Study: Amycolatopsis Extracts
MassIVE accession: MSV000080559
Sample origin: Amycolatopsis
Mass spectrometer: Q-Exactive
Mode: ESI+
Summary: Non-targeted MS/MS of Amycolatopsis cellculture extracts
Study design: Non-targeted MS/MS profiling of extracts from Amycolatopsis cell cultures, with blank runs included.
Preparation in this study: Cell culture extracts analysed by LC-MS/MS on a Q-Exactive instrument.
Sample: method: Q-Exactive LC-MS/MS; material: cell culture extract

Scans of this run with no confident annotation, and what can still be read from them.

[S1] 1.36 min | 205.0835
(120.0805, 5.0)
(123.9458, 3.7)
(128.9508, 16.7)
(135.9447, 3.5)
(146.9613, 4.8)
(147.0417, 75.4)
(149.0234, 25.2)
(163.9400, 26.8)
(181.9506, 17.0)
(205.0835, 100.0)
Tentative composition C10H14NaO3+.

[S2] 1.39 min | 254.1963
(87.0442, 47.9) = C4H7O2+ (C7H21NO3 lost)
(89.0596, 30.9) = C4H9O2+ (C7H19NO3 lost)
(90.9766, 5.5)
(103.0754, 39.9) = C5H11O2+ (C6H17NO3 lost)
(133.0860, 23.1) = C6H13O3+ (C5H15NO2 lost)
(151.0965, 60.4) = C6H15O4+ (C5H13NO lost)
(192.2427, 6.2)
(209.1385, 100.0) = C9H21O5+ (C2H7N lost)
(254.1958, 9.3) = C11H28NO5+ (precursor)
Tentative composition C11H28NO5+.

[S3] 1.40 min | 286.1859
(87.0442, 100.0) = C4H7O2+ (C7H21NO5 lost)
(131.0704, 17.1) = C6H11O3+ (C5H17NO4 lost)
(219.1229, 25.8) = C10H19O5+ (CH9NO2 lost)
(237.1334, 7.6) = C10H21O6+ (CH7NO lost)
Likely formula C11H24O7 ([M+NH4]+, ion C11H28NO7+).
Chance of each structure for C11H24O7 [M+NH4]+: COC(O)COCCOCCOCCOCCO (0.15); none of these (0.85)

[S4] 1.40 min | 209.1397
(84.9601, 3.0)
(89.0598, 56.2) = C4H9O2+ (C5H12O3 lost)
(103.0755, 100.0) = C5H11O2+ (C4H10O3 lost)
(125.0711, 9.9)
(133.0858, 19.7) = C6H13O3+ (C3H8O2 lost)
(147.1011, 3.2)
(149.0962, 2.3)
(150.0629, 8.1)
(203.9388, 6.9)
Tentatively COCCOCCOCCOCCO (C9H20O5, [M+H]+). This scan alone may not settle the call.
Chance of each structure for C9H20O5 [M+H]+: COCCOCCOCCOCCO (0.53); none of these (0.47)

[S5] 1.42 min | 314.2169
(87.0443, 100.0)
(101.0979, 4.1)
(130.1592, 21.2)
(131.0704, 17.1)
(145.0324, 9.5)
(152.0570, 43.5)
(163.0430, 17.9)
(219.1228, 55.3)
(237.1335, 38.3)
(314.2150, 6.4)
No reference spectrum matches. No confident formula. Small ions: 130.1592 C8H20N+, 87.0443 C4H7O2+.

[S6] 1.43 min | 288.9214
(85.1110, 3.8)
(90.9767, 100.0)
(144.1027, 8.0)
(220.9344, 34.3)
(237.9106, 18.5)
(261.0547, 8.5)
Reads as inorganic or metal-containing ion.

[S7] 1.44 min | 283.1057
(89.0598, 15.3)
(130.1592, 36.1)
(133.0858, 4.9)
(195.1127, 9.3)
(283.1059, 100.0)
Tentative composition C14H16N2NaO3+.

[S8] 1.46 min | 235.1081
(87.0556, 11.4) = C3H7N2O+ (C9H8O2 lost)
(91.0542, 12.5) = C7H7+ (C5H8N2O3 lost)
(120.0809, 100.0) = C8H10N+ (C4H5NO3 lost)
(144.0810, 11.0) = C10H10N+ (C2H5NO3 lost)
(160.0756, 9.4) = C10H10NO+ (C2H5NO2 lost)
(162.0915, 30.9) = C10H12NO+ (C2H3NO2 lost)
(179.1071, 14.8) = C11H15O2+ (CN2O lost)
(189.1020, 7.2) = C11H13N2O+ (CH2O2 lost)
(207.1130, 66.7) = C11H15N2O2+ (CO lost)
(235.1080, 58.8) = C12H15N2O3+ (precursor)
Tentatively CYCLO(-PHE-SER), O=C1NC(Cc2ccccc2)C(=O)NC1CO or a related isomer (C12H14N2O3, [M+H]+). Likely class: Carboxylic acids and derivatives.
Chance of each structure: CYCLO(-PHE-SER), O=C1NC(Cc2ccccc2)C(=O)NC1CO as [M+H]+ (0.61); Ser-phe, NC(CO)C(=O)NC(Cc1ccccc1)C(=O)O as [M+H-H2O]+ (0.06); none of these (0.33)

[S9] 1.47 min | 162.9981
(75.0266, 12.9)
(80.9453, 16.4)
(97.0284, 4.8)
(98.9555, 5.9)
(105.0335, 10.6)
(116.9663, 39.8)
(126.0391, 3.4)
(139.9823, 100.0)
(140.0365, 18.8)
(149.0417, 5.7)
Reads as inorganic or metal-containing ion.

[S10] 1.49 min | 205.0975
(91.0544, 5.1) = C7H7+ (C4H6N2O2 lost)
(103.0542, 2.9)
(114.0425, 5.2)
(120.0809, 100.0) = C8H10N+ (C3H3NO2 lost)
(131.0492, 8.3) = C9H7O+ (C2H6N2O lost)
(132.0808, 17.3) = C9H10N+ (C2H3NO2 lost)
(148.0759, 5.2) = C9H10NO+ (C2H3NO lost)
(160.0757, 6.6) = C10H10NO+ (CH3NO lost)
(177.1024, 18.1) = C10H13N2O+ (CO lost)
(205.0974, 24.0) = C11H13N2O2+ (precursor)
Tentatively O=C1CNC(=O)C(Cc2ccccc2)N1 or a related isomer (C11H12N2O2, [M+H]+). Likely class: Carboxylic acids and derivatives.
Chance of each structure for C11H12N2O2 [M+H]+: O=C1CNC(=O)C(Cc2ccccc2)N1 (0.58); none of these (0.42)

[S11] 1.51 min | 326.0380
(88.9524, 7.4) = C2HS2+
(130.1596, 7.9)
(232.0293, 7.8) = C9H6N5OS+ (C2H6O2S lost)
(233.0376, 42.9)
(246.0445, 19.3) = C10H8N5OS+ (CH4O2S lost)
(260.0231, 18.7) = C10H6N5O2S+ (CH6OS lost)
(261.0312, 54.1) = C10H7N5O2S+•
(303.0835, 16.8)
(308.0268, 61.9) = C11H10N5O2S2+ (H2O lost)
(326.0372, 100.0) = C11H12N5O3S2+ (precursor)
Likely Urothion, CSc1c(C(O)CO)sc2nc3nc(N)[nH]c(=O)c3nc12 (C11H11N5O3S2, [M+H]+). Likely class: Pteridines and derivatives.
Chance of each structure for C11H11N5O3S2 [M+H]+: Urothion, CSc1c(C(O)CO)sc2nc3nc(N)[nH]c(=O)c3nc12 (0.74); none of these (0.26)

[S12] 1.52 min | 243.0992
(83.0859, 39.0) = C6H11+ (C2H9O6P lost)
(98.9843, 100.0) = H4O4P+ (C8H16O2 lost)
(101.0963, 43.4) = C6H13O+ (C2H7O5P lost)
(120.0445, 4.9)
(124.9999, 24.2) = C2H6O4P+ (C6H14O2 lost)
(130.0866, 4.3)
(143.0104, 53.7) = C2H8O5P+ (C6H12O lost)
(199.0729, 9.4) = C6H16O5P+ (C2H4O lost)
(243.0988, 36.6) = C8H20O6P+ (precursor)
Tentatively 2-butoxyethyl 2-hydroxyethyl hydrogen phosphate, CCCCOCCOP(=O)(O)OCCO (C8H19O6P, [M+H]+). Likely class: Organic phosphoric acids and derivatives.
Chance of each structure for C8H19O6P [M+H]+: 2-butoxyethyl 2-hydroxyethyl hydrogen phosphate, CCCCOCCOP(=O)(O)OCCO (0.63); none of these (0.37)

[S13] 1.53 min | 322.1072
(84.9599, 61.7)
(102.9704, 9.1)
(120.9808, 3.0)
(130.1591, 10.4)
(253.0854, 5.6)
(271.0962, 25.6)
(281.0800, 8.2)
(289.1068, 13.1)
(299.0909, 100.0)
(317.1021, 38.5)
Reads as calcium adduct ion (CaC13H20N3O4+).

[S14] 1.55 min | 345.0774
(84.9598, 5.2)
(299.0680, 7.4)
(317.0807, 100.0) = C20H13O4+ (CO lost)
(335.0913, 62.3)
(340.0973, 3.0)
(345.0765, 18.3) = C21H13O5+ (precursor)
Tentative composition C21H13O5+.

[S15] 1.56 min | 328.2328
(89.0598, 72.0) = C4H9O2+
(133.0860, 55.4) = C6H13O3+ (C8H21NO4 lost)
(177.1123, 22.1) = C8H17O4+ (C6H17NO3 lost)
(195.1230, 3.8)
(239.1491, 3.8)
(283.1748, 100.0) = C12H27O7+ (C2H7N lost)
(328.2329, 8.2) = C14H34NO7+ (precursor)
Tentatively CCOCCOCCOCCOCCOCCOCCO (C14H30O7, [M+NH4]+). Likely class: Organooxygen compounds.
Chance of each structure for C14H30O7 [M+NH4]+: CCOCCOCCOCCOCCOCCOCCO (0.63); none of these (0.37)

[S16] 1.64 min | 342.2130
(87.0440, 20.2) = C4H7O2+
(89.0597, 50.6) = C4H9O2+
(103.0391, 81.0) = C4H7O3+
(130.1587, 11.8)
(131.0703, 10.9) = C6H11O3+
(133.0858, 30.7) = C6H13O3+
(140.0686, 10.5)
(175.0965, 12.1) = C8H15O4+ (C6H17NO4 lost)
(191.0914, 8.9)
(297.1537, 100.0) = C12H25O8+ (C2H7N lost)
Tentatively CCOC(=O)COCCOCCOCCOCCOCCO or a related isomer (C14H28O8, [M+NH4]+).
Chance of each structure for C14H28O8 [M+NH4]+: CCOC(=O)COCCOCCOCCOCCOCCO (0.42); none of these (0.58)

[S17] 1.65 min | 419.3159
(85.1014, 45.8) = C6H13+
(90.9766, 9.1)
(149.0235, 100.0) = C8H5O3+
(396.4858, 5.5)
[M+H]+ of C26H42O4; probably Diisononyl phthalate, CC(C)CCCCCCOC(=O)c1ccccc1C(=O)OCCCCCCC(C)C or a near isomer. Likely class: Benzene and substituted derivatives.
Chance of each structure for C26H42O4 [M+H]+: Diisononyl phthalate, CC(C)CCCCCCOC(=O)c1ccccc1C(=O)OCCCCCCC(C)C (0.46); Bis(3,5,5-trimethylhexyl) phthalate, CC(CCOC(=O)c1ccccc1C(=O)OCCC(C)CC(C)(C)C)CC(C)(C)C (0.04); none of these (0.50)

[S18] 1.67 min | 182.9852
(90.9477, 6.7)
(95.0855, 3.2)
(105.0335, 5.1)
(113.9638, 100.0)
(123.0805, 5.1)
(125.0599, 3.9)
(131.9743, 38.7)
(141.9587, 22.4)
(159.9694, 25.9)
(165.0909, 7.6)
Reads as inorganic or metal-containing ion. This scan alone may not settle the call.

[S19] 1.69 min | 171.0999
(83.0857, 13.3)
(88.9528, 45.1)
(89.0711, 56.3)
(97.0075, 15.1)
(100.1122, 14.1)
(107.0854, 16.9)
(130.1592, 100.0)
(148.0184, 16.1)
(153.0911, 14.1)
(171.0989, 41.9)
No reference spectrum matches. No confident formula. Small ions: 107.0854 C8H11+, 83.0857 C6H11+.

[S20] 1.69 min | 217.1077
(83.0494, 12.8) = C5H7O+ (C5H10O4 lost)
(101.0599, 9.7) = C5H9O2+ (C5H8O3 lost)
(111.0441, 52.4) = C6H7O2+ (C4H10O3 lost)
(129.0547, 15.6) = C6H9O3+ (C4H8O2 lost)
(129.0697, 10.3)
(144.0808, 29.2)
(155.0703, 74.7) = C8H11O3+ (C2H6O2 lost)
(158.0602, 24.5)
(173.0810, 79.5) = C8H13O4+ (C2H4O lost)
(217.1072, 100.0) = C10H17O5+ (precursor)
Tentatively Lactone G (AA-DEG), O=C1CCCCC(=O)OCCOCCO1 (C10H16O5, [M+H]+).
Chance of each structure for C10H16O5 [M+H]+: Lactone G (AA-DEG), O=C1CCCCC(=O)OCCOCCO1 (0.59); none of these (0.41)

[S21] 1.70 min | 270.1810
(84.0808, 11.2) = C5H10N+ (C8H14N2O3 lost)
(89.0600, 9.0)
(126.0915, 13.1) = C7H12NO+ (C6H12N2O2 lost)
(127.0867, 12.0) = C6H11N2O+ (C7H13NO2 lost)
(183.1500, 11.4) = C10H19N2O+ (C3H5NO2 lost)
(210.1614, 4.8)
(211.1443, 100.0) = C11H19N2O2+ (C2H5NO lost)
(228.1709, 65.9) = C11H22N3O2+ (C2H2O lost)
(252.0896, 4.5)
(270.1808, 90.1) = C13H24N3O3+ (precursor)
Likely formula C13H23N3O3 ([M+H]+, ion C13H24N3O3+). Likely class: Carboxylic acids and derivatives.
Chance of each structure for C13H23N3O3 [M+H]+: CC(=O)NCCCCC1NC(=O)C(C(C)C)NC1=O (in silico) (0.16); none of these (0.84)

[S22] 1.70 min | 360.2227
(87.0442, 100.0) = C4H7O2+
(89.0600, 11.1) = C4H9O2+
(113.0597, 8.2) = C6H9O2+
(130.1592, 2.5)
(131.0704, 28.3) = C6H11O3+
(133.0858, 2.6)
(175.0965, 7.2) = C8H15O4+ (C6H19NO5 lost)
(219.1232, 12.8)
(307.1741, 7.0) = C14H27O7+ (2 H2O + NH3 lost)
Tentative composition C14H34NO9+. This ion alone may not settle the call.

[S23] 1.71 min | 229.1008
(125.0710, 18.5) = C6H9N2O+ (C4H8OS lost)
(153.0659, 2.3)
(153.1023, 9.4) = C8H13N2O+ (C2H4OS lost)
(181.0972, 100.0) = C9H13N2O2+ (CH4S lost)
(229.1007, 20.7) = C10H17N2O2S+ (precursor)
Tentatively cyclo(methionylpropyl), CSCCC1NC(=O)C2CCCN2C1=O or a related isomer (C10H16N2O2S, [M+H]+).
Chance of each structure for C10H16N2O2S [M+H]+: cyclo(methionylpropyl), CSCCC1NC(=O)C2CCCN2C1=O (0.59); none of these (0.41)

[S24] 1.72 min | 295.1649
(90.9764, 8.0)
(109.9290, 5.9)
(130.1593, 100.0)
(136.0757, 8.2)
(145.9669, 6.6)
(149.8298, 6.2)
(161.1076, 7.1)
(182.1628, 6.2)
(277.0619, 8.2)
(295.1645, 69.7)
Tentative composition C15H23N2O4+. This scan alone may not settle the call.

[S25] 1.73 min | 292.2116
(100.1121, 21.6) = C6H14N+ (C8H16O5 lost)
(142.1592, 100.0) = C9H20N+ (C5H10O5 lost)
(274.2007, 13.0) = C14H28NO4+ (H2O lost)
(292.2115, 63.7) = C14H30NO5+ (precursor)
Likely formula C14H29NO5 ([M+H]+, ion C14H30NO5+).
Chance of each structure for C14H29NO5 [M+H]+: CCCCCCCCNCC(O)C(=O)C(O)C(O)CO (in silico) (0.07); 6-(octylideneamino)hexane-1,2,3,4,5-pentol, CCCCCCCC=NCC(O)C(O)C(O)C(O)CO (0.04); none of these (0.89)

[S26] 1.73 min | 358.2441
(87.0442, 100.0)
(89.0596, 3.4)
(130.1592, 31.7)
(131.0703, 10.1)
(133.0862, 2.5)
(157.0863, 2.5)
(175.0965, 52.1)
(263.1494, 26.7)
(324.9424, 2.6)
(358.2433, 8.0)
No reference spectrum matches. No confident formula. Small ions: 130.1592 C8H20N+, 87.0442 C4H7O2+.

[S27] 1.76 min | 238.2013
(87.0441, 21.6) = C4H7O2+ (C7H21NO2 lost)
(111.9964, 5.7)
(117.0911, 80.5) = C6H13O2+ (C5H15NO2 lost)
(136.0756, 69.4)
(165.0545, 25.2)
(181.1860, 6.3)
(182.0820, 12.1)
(192.1009, 9.5)
(193.1433, 100.0) = C9H21O4+ (C2H7N lost)
(197.1294, 18.4)
Tentative composition C11H28NO4+. This scan alone may not settle the call.

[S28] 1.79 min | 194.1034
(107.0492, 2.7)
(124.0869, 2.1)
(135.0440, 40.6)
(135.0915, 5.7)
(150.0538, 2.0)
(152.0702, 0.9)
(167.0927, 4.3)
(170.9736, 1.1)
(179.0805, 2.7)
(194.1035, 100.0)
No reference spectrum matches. No confident formula. Precursor loses HCN to 167.0927. Small ions: 135.0915 C8H11N2+, 124.0869 C6H10N3+.

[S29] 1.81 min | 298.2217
(87.0442, 8.3) = C4H7O2+
(89.0599, 61.2) = C4H9O2+
(103.0754, 40.0) = C5H11O2+ (C8H21NO4 lost)
(133.0859, 42.1) = C6H13O3+ (C7H19NO3 lost)
(147.1014, 9.6) = C7H15O3+ (C6H17NO3 lost)
(177.1119, 5.0)
(195.1228, 100.0) = C8H19O5+ (C5H13NO lost)
(253.1644, 79.3) = C11H25O6+ (C2H7N lost)
(275.0337, 9.7)
(298.2212, 19.1) = C13H32NO6+ (precursor)
Tentative composition C13H32NO6+.

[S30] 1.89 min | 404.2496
(87.0442, 100.0) = C4H7O2+
(89.0598, 13.7) = C4H9O2+
(95.0494, 3.3)
(113.0599, 9.2) = C6H9O2+
(117.0908, 3.0)
(131.0704, 14.4) = C6H11O3+
(133.0860, 9.0) = C6H13O3+
(157.0862, 4.9) = C8H13O3+
(175.0970, 12.1) = C8H15O4+
(351.2007, 7.3) = C16H31O8+ (2 H2O + NH3 lost)
Tentative composition C16H38NO10+. This ion alone may not settle the call.
